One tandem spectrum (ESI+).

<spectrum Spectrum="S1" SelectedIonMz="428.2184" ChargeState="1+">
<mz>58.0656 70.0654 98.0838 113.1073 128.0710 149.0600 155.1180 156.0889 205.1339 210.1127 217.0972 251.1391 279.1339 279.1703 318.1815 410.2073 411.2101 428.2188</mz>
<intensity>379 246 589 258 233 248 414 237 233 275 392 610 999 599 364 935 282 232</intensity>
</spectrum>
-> Ion formula probably C23H30N3O5+. Confidence 0.59. Retention 3.5 min.
Assigned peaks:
m/z 428.2188 precursor
m/z 410.2073 C23H28N3O4+ (H2O lost)
m/z 318.1815 C17H24N3O3+
m/z 279.1703 C15H23N2O3+
m/z 279.1339 C14H19N2O4+
m/z 251.1391 C13H19N2O3+
m/z 217.0972 C12H13N2O2+
m/z 210.1127 C11H16NO3+
m/z 205.1339 C12H17N2O+
m/z 155.1180 C8H15N2O+
m/z 149.0600 C9H9O2+
m/z 128.0710 C6H10NO2+
m/z 113.1073 C6H13N2+
m/z 70.0654 C4H8N+
m/z 58.0656 C3H8N+
Structure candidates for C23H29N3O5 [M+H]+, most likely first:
Cc1cccc(C(=O)O)c1NC(=O)CN1CCN(CC(O)COc2ccccc2)CC1 (in silico): 0.11
not listed: 0.89
